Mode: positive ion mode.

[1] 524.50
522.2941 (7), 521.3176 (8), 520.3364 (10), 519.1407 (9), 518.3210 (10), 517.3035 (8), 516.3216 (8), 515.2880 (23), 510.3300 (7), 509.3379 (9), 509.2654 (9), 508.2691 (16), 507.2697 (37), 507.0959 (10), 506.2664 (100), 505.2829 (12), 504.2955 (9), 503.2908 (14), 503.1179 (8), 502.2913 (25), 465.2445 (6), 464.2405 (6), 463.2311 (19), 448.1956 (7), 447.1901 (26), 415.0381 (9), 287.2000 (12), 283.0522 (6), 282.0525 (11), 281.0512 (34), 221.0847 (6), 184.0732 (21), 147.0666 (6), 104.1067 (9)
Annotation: Reads as siloxane background ion. A better scan would help confirm this. Estimated probability 0.93. Elutes at 15.7 min.

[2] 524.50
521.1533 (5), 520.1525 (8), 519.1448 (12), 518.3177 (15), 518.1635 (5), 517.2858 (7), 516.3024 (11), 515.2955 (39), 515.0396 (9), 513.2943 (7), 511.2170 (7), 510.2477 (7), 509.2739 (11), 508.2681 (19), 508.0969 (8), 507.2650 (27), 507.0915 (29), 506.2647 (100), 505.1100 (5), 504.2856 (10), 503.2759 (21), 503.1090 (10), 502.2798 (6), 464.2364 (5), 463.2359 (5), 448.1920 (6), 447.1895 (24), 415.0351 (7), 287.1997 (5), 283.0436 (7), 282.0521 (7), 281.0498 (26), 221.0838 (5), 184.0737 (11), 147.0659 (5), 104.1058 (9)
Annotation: Reads as siloxane background ion. A better scan would help confirm this. Estimated probability 0.93. Elutes at 15.6 min.

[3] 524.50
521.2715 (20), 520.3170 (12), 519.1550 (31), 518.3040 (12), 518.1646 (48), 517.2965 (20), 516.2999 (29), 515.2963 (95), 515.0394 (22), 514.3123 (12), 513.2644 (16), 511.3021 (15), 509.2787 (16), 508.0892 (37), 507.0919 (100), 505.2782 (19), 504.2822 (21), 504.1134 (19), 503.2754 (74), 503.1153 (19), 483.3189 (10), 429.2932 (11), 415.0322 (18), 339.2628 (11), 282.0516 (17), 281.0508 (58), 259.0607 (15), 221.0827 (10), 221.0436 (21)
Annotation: Reads as siloxane background ion. A better scan would help confirm this. Estimated probability 0.93. Elutes at 15.6 min.

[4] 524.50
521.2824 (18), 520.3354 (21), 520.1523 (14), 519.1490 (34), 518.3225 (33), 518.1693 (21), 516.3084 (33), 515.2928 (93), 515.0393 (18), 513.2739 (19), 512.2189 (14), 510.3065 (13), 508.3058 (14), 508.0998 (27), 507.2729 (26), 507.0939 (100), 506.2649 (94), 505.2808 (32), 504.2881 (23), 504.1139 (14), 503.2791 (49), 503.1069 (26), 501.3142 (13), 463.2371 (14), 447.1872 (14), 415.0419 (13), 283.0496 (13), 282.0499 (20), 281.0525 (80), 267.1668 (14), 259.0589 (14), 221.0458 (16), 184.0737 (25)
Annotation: Reads as siloxane background ion. A better scan would help confirm this. Estimated probability 0.93. Elutes at 15.6 min.

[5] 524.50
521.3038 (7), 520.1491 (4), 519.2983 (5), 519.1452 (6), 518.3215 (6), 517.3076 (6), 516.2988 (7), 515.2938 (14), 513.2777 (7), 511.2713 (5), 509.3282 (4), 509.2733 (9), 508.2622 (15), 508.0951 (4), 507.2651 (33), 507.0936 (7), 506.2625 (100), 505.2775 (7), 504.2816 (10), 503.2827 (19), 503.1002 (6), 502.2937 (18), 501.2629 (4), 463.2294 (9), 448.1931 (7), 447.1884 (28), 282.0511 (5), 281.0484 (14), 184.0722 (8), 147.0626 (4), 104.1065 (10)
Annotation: Reads as siloxane background ion. A better scan would help confirm this. Estimated probability 0.93. Elutes at 15.7 min.

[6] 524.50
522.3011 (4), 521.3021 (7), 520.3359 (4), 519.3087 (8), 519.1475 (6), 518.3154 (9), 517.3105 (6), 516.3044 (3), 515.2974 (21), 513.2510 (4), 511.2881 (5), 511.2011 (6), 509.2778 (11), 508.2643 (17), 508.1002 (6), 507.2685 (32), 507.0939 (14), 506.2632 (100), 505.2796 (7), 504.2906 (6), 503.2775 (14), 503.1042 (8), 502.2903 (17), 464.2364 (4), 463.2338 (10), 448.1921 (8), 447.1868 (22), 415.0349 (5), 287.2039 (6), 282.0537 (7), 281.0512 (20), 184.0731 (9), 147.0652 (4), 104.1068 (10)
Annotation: Reads as siloxane background ion. A better scan would help confirm this. Estimated probability 0.93. Elutes at 15.7 min.

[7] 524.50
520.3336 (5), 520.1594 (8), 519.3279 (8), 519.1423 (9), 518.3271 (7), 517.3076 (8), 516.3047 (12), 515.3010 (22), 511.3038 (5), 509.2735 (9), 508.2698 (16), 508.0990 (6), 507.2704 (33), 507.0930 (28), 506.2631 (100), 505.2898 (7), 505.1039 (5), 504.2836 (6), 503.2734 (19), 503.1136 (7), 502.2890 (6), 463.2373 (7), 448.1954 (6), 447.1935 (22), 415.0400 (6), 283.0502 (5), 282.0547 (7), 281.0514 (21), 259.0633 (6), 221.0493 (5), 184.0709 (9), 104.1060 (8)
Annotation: Reads as siloxane background ion. A better scan would help confirm this. Estimated probability 0.93. Elutes at 15.7 min.

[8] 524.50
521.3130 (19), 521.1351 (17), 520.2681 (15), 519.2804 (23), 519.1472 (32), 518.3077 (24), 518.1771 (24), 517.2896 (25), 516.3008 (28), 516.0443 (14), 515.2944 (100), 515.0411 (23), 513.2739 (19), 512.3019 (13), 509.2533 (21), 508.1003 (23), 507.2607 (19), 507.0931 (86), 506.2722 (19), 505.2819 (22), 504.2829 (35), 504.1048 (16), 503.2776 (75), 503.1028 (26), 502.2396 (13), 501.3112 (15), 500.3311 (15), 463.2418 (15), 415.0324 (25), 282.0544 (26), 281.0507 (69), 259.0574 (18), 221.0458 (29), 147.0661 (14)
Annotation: Reads as siloxane background ion. A better scan would help confirm this. Estimated probability 0.93. Elutes at 15.6 min.

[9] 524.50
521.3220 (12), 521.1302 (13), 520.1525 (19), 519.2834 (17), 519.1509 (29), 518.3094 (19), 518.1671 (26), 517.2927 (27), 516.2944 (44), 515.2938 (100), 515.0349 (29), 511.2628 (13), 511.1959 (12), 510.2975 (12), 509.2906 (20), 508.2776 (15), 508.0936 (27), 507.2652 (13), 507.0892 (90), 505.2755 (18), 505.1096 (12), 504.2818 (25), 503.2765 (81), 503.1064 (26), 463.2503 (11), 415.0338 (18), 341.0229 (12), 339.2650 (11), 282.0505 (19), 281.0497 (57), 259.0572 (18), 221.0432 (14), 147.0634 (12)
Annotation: Reads as siloxane background ion. A better scan would help confirm this. Estimated probability 0.93. Elutes at 15.6 min.

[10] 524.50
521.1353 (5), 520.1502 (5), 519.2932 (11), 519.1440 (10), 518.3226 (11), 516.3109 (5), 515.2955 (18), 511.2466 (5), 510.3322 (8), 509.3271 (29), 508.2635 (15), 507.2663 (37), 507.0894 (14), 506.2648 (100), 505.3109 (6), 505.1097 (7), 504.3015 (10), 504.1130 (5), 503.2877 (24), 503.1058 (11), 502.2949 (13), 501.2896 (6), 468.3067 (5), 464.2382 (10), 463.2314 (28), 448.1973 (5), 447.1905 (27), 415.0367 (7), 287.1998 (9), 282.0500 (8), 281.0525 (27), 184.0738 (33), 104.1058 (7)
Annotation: Reads as siloxane background ion. A better scan would help confirm this. Estimated probability 0.93. Elutes at 15.7 min.

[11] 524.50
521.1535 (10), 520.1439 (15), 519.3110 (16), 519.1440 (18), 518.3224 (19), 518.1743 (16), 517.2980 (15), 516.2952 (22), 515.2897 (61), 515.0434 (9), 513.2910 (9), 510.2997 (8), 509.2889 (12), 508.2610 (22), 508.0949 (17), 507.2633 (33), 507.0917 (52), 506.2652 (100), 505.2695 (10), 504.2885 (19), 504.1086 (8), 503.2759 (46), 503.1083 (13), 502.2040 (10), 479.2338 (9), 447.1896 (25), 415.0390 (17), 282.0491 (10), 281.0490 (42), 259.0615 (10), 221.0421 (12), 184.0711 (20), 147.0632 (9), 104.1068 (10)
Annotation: Reads as siloxane background ion. A better scan would help confirm this. Estimated probability 0.93. Elutes at 15.6 min.

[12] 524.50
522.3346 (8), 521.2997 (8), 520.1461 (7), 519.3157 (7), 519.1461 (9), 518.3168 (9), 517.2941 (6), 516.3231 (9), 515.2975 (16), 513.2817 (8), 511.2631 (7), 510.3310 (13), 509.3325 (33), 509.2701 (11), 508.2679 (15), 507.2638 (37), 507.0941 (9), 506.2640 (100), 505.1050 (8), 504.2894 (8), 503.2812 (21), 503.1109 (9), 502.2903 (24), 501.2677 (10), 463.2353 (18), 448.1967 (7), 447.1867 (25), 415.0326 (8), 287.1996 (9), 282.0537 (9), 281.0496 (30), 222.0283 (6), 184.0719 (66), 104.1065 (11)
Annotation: Reads as siloxane background ion. A better scan would help confirm this. Estimated probability 0.93. Elutes at 15.7 min.

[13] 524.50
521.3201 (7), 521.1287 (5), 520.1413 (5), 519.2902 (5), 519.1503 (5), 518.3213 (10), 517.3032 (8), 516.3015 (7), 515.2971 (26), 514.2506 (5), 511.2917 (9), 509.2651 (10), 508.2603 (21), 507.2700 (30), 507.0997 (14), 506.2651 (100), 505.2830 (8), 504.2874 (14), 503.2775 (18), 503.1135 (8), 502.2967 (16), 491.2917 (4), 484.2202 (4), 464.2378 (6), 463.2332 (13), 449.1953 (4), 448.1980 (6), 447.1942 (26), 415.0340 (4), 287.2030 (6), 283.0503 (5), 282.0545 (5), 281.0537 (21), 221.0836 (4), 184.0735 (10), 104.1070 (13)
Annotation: Reads as siloxane background ion. A better scan would help confirm this. Estimated probability 0.93. Elutes at 15.7 min.

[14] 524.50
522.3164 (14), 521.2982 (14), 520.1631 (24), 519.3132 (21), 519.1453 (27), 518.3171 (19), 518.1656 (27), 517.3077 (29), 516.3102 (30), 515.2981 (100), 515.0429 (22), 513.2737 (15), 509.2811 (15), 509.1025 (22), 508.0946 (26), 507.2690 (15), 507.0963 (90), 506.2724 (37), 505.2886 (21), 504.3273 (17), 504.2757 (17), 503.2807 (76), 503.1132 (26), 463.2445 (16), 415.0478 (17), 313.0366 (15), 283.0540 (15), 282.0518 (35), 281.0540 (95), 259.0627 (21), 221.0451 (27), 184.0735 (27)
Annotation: Reads as siloxane background ion. A better scan would help confirm this. Estimated probability 0.93. Elutes at 15.6 min.

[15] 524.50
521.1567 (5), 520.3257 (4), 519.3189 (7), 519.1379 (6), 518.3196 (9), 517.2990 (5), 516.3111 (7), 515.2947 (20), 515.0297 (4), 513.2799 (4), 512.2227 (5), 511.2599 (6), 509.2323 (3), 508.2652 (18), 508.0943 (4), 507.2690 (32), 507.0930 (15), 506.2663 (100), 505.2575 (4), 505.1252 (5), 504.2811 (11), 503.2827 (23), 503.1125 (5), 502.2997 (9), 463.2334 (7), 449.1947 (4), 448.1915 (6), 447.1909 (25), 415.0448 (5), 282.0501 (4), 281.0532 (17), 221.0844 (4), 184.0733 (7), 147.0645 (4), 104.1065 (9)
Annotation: Reads as siloxane background ion. A better scan would help confirm this. Estimated probability 0.93. Elutes at 15.7 min.

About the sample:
Organism: Homo sapiens
Acquired on: TripleTOF 5600+
Study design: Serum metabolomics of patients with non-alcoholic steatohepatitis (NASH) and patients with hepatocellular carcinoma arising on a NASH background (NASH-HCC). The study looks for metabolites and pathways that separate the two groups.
This injection: clinical group: NASH without carcinoma; method: SWATH positive mode; material: serum
Data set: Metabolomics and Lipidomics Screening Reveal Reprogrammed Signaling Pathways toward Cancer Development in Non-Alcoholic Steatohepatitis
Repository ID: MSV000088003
